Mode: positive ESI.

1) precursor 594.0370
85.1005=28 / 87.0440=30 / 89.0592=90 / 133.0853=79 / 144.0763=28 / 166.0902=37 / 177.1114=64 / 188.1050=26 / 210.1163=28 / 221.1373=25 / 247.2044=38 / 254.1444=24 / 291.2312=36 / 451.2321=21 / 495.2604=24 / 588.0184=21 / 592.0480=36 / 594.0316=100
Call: By mass alone: 89.0592 C4H9O2+, 87.0440 C4H7O2+, 85.1005 C6H13+. Commonly read as 89.0592 (polyethylene glycol unit), though other structures fit. Observed at 376 s.

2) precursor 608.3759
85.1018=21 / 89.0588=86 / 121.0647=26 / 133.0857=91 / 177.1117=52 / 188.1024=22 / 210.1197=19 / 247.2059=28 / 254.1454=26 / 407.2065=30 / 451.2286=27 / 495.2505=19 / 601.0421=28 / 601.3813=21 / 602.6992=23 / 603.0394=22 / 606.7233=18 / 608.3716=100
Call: By mass alone: 89.0588 C4H9O2+, 85.1018 C6H13+. Commonly read as 89.0588 (polyethylene glycol unit), though other structures fit. Observed at 376 s.

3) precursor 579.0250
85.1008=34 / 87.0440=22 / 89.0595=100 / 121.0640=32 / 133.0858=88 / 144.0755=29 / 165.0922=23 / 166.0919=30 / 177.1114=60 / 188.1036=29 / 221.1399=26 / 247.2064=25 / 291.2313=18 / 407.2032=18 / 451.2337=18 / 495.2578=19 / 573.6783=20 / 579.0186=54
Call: By mass alone: 144.0755 C5H10N3O2+, 89.0595 C4H9O2+, 85.1008 C6H13+. Commonly read as 89.0595 (polyethylene glycol unit), though other structures fit. Observed at 376 s.

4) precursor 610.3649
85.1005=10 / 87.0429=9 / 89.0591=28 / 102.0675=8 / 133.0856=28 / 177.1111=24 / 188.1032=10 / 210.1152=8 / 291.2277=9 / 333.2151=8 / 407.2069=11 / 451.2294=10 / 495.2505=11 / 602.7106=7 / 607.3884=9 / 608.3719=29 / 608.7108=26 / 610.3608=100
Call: By mass alone: 89.0591 C4H9O2+, 87.0429 C4H7O2+, 85.1005 C6H13+. Commonly read as 89.0591 (polyethylene glycol unit), though other structures fit. Observed at 376 s.

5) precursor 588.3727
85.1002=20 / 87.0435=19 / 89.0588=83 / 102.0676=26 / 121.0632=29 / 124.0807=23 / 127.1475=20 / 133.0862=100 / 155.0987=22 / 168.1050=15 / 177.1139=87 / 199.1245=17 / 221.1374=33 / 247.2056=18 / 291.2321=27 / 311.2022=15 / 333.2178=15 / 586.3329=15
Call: By mass alone: 133.0862 C6H13O3+, 127.1475 C9H19+, 89.0588 C4H9O2+. Commonly read as 133.0862 (polyethylene glycol unit), 89.0588 (polyethylene glycol unit), though other structures fit. Observed at 376 s.

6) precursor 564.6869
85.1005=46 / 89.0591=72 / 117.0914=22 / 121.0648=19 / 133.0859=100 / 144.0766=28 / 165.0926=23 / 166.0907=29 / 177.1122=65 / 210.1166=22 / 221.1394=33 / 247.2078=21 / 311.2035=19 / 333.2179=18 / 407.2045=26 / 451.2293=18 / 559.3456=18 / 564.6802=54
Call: By mass alone: 133.0859 C6H13O3+, 89.0591 C4H9O2+, 85.1005 C6H13+. Commonly read as 133.0859 (polyethylene glycol unit), 89.0591 (polyethylene glycol unit), though other structures fit. Observed at 377 s.

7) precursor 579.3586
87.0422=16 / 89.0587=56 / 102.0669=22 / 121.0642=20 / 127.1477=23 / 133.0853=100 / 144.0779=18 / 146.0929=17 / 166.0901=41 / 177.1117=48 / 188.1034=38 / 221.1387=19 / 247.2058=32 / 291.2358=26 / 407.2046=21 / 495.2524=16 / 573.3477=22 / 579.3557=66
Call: By mass alone: 127.1477 C9H19+, 89.0587 C4H9O2+. Commonly read as 89.0587 (polyethylene glycol unit), though other structures fit. Observed at 377 s.

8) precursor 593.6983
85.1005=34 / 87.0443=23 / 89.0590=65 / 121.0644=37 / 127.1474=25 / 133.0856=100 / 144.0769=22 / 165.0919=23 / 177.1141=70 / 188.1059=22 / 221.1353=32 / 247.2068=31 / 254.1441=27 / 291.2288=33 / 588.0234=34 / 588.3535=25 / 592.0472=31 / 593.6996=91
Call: By mass alone: 127.1474 C9H19+, 89.0590 C4H9O2+, 85.1005 C6H13+. Commonly read as 89.0590 (polyethylene glycol unit), though other structures fit. Observed at 377 s.

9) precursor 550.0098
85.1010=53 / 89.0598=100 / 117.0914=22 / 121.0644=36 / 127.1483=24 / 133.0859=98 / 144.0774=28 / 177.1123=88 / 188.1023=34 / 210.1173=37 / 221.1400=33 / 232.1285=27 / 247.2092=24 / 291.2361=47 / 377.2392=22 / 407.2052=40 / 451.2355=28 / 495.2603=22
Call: By mass alone: 133.0859 C6H13O3+, 89.0598 C4H9O2+, 85.1010 C6H13+. Commonly read as 133.0859 (polyethylene glycol unit), 89.0598 (polyethylene glycol unit), though other structures fit. Observed at 377 s.

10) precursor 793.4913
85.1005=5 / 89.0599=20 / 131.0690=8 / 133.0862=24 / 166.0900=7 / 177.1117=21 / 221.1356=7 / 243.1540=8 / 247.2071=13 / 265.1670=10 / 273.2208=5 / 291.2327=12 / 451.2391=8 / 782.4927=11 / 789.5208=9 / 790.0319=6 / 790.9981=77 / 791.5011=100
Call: By mass alone: 133.0862 C6H13O3+, 89.0599 C4H9O2+. Commonly read as 133.0862 (polyethylene glycol unit), 89.0599 (polyethylene glycol unit), though other structures fit. Observed at 377 s.

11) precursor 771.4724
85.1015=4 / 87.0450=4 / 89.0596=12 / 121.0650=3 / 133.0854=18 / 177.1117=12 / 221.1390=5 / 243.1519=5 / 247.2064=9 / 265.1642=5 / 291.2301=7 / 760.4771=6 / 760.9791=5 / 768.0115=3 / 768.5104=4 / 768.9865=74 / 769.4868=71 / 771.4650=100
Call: By mass alone: 89.0596 C4H9O2+, 85.1015 C6H13+. Commonly read as 89.0596 (polyethylene glycol unit), though other structures fit. Observed at 378 s.

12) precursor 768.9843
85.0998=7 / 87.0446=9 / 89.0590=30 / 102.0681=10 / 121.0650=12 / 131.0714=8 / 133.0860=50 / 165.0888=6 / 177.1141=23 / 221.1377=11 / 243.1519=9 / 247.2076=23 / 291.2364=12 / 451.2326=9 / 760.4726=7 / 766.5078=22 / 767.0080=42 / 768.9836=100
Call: By mass alone: 133.0860 C6H13O3+, 121.0650 C8H9O+, 89.0590 C4H9O2+. Commonly read as 133.0860 (polyethylene glycol unit), 89.0590 (polyethylene glycol unit), though other structures fit. Observed at 378 s.

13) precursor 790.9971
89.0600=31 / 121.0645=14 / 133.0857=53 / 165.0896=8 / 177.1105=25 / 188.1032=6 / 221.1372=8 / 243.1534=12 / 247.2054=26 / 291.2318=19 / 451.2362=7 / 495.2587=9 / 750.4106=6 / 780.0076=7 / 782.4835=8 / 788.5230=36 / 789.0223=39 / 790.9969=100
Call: By mass alone: 89.0600 C4H9O2+. Commonly read as 89.0600 (polyethylene glycol unit), though other structures fit. Observed at 378 s.

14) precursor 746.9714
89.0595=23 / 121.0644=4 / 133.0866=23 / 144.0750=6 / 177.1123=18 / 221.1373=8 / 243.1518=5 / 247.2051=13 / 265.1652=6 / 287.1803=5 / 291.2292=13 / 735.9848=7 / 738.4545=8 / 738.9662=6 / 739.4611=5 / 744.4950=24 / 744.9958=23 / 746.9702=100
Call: By mass alone: 133.0866 C6H13O3+, 89.0595 C4H9O2+. Commonly read as 133.0866 (polyethylene glycol unit), 89.0595 (polyethylene glycol unit), though other structures fit. Observed at 379 s.

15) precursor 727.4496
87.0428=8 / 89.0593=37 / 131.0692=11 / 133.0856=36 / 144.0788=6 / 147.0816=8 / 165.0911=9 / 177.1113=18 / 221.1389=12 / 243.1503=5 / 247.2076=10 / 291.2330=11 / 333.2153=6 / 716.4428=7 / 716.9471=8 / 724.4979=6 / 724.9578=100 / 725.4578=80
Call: By mass alone: 89.0593 C4H9O2+, 87.0428 C4H7O2+. Commonly read as 89.0593 (polyethylene glycol unit), though other structures fit. Observed at 379 s.

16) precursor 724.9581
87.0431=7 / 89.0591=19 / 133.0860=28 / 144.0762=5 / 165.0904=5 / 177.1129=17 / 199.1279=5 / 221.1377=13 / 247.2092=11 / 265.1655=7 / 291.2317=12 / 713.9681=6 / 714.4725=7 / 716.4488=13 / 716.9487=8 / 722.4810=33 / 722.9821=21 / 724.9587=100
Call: By mass alone: 133.0860 C6H13O3+, 89.0591 C4H9O2+, 87.0431 C4H7O2+. Commonly read as 133.0860 (polyethylene glycol unit), 89.0591 (polyethylene glycol unit), though other structures fit. Observed at 380 s.

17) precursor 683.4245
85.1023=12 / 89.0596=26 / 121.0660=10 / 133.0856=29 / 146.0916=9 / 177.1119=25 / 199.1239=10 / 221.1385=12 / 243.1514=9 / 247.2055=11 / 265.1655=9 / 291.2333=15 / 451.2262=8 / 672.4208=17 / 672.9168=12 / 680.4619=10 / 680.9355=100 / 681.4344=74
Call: By mass alone: 146.0916 C5H12N3O2+, 89.0596 C4H9O2+. Commonly read as 89.0596 (polyethylene glycol unit), though other structures fit. Observed at 380 s.

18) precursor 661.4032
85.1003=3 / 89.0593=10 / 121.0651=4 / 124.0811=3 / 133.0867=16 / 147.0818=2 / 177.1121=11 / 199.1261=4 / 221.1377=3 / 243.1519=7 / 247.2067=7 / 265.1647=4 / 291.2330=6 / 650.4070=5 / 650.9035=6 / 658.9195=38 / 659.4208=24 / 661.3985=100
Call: Ion formula probably C30H61O15+. Observed at 381 s.

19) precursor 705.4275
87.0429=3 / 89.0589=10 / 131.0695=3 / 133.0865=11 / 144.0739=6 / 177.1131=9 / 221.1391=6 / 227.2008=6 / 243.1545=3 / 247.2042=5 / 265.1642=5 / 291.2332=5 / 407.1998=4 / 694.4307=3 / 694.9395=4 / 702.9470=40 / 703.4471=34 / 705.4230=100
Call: By mass alone: 133.0865 C6H13O3+, 89.0589 C4H9O2+, 87.0429 C4H7O2+. Commonly read as 133.0865 (polyethylene glycol unit), 89.0589 (polyethylene glycol unit), though other structures fit. Observed at 381 s.

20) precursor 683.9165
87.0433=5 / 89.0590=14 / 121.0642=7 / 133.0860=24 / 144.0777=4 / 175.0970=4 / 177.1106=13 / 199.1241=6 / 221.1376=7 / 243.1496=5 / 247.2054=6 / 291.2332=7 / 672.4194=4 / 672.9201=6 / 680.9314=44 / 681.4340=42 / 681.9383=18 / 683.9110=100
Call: By mass alone: 133.0860 C6H13O3+, 89.0590 C4H9O2+, 87.0433 C4H7O2+. Commonly read as 133.0860 (polyethylene glycol unit), 89.0590 (polyethylene glycol unit), though other structures fit. Observed at 381 s.

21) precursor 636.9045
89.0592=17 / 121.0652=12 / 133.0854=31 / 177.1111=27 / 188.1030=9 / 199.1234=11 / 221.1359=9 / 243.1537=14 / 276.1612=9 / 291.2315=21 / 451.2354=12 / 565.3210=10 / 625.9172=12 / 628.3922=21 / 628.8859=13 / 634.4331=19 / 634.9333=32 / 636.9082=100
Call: By mass alone: 121.0652 C8H9O+, 89.0592 C4H9O2+. Commonly read as 89.0592 (polyethylene glycol unit), though other structures fit. Observed at 382 s.

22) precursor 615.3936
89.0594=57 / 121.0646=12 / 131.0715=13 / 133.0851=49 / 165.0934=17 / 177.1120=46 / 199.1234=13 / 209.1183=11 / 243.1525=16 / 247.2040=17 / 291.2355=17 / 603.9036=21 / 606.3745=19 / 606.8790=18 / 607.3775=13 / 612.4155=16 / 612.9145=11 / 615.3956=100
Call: Ion formula probably C29H59O13+. Observed at 382 s.

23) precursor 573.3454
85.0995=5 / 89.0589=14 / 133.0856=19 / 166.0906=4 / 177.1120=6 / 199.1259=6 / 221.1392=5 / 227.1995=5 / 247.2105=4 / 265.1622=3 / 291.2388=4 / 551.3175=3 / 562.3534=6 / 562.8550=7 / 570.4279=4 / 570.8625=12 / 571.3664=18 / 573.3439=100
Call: By mass alone: 89.0589 C4H9O2+. Commonly read as 89.0589 (polyethylene glycol unit), though other structures fit. Observed at 383 s.

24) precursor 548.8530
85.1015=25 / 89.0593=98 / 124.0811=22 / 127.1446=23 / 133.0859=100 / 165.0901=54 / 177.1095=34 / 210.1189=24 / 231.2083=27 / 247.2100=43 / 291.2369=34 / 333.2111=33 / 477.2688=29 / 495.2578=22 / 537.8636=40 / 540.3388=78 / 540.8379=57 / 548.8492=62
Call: By mass alone: 133.0859 C6H13O3+, 89.0593 C4H9O2+, 85.1015 C6H13+. Commonly read as 133.0859 (polyethylene glycol unit), 89.0593 (polyethylene glycol unit), though other structures fit. Observed at 384 s.

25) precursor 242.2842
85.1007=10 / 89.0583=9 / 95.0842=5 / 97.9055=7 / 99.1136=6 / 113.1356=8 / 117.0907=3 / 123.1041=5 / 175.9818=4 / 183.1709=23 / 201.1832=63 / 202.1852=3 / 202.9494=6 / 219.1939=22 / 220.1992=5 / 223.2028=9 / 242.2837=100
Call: Ion formula C16H36N+; adduct and structure open. This scan alone may not settle the call. Much of the strong signal is not assigned to this ion. Observed at 384 s.

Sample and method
Species: Homo sapiens
Acquired on: maXis
Study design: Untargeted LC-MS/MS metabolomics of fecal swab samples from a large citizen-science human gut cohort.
Material: feces
Clinical group: unhealthy (not otherwise specified)
Extract: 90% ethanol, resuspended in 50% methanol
Study: AmericanGut3K dataset
